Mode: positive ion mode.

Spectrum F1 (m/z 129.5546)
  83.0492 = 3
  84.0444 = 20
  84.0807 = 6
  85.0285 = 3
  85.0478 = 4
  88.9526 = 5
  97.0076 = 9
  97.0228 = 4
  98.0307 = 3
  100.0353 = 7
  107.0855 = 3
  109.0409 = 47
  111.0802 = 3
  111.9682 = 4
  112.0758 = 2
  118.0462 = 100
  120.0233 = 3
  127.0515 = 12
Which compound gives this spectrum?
No confident formula. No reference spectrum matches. RT = 0.9 min

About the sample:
Organism listed for the study: Homo sapiens
MS platform: Q Exactive
Material: surface swab
Extract: ethanol
Setting: house
Title: Homechem LCMS data
